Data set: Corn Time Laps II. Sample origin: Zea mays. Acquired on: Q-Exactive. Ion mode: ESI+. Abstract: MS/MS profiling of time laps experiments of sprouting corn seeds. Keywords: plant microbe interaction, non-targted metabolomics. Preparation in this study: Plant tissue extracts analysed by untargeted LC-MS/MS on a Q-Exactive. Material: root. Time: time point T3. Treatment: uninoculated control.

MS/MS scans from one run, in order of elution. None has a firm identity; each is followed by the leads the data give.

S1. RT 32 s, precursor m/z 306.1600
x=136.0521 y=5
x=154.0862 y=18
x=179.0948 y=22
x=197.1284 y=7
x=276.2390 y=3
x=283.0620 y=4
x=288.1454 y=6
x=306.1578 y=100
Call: Unassigned.

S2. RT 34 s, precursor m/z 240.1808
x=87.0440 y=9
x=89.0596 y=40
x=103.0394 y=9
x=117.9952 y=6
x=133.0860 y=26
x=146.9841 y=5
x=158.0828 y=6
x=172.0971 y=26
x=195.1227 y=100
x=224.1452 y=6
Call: C10H26NO5+; most likely C10H22O5 as [M+NH4]+. No structure assigned. Likely class: Organooxygen compounds. A better scan would help confirm this. (p = 0.91).
Chance of each structure for C10H22O5 [M+NH4]+: 3,6,9,12-Tetraoxatetradecan-1-ol, CCOCCOCCOCCOCCO (0.46) | something else (0.54)
Peaks: 87.0440: C4H7O2+ | 89.0596: C4H9O2+ | 103.0394: C4H7O3+ | 195.1227: C8H19O5+ loss of C2H7N

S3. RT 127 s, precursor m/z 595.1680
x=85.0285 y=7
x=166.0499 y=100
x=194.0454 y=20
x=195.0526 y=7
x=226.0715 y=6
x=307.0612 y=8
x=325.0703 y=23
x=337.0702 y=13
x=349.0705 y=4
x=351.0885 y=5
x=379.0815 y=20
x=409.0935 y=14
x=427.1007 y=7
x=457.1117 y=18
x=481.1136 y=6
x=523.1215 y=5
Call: Best ion formula, uncertain: C27H31O15+. A better scan would help confirm this. Much of the strong signal is not assigned to this ion.

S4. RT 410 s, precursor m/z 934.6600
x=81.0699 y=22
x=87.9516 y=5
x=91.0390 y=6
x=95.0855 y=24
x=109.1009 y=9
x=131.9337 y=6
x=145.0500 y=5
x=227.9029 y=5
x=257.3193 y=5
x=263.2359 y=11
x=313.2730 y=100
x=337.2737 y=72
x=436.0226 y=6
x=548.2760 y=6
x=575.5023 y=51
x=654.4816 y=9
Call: Fragments with one fitting formula: 109.1009 C8H13+, 95.0855 C7H11+, 91.0390 C3H7O3+, 81.0699 C6H9+.

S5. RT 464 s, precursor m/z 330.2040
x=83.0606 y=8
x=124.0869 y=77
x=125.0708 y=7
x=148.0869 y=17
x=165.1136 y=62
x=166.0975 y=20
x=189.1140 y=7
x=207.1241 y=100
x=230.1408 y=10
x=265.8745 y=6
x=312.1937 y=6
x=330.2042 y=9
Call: Candidate ion formulas, none certain: C16H24N7O+, score 0.50. Fragments with one fitting formula: 166.0975 C8H12N3O+, 165.1136 C8H13N4+, 124.0869 C6H10N3+, 83.0606 C4H7N2+.
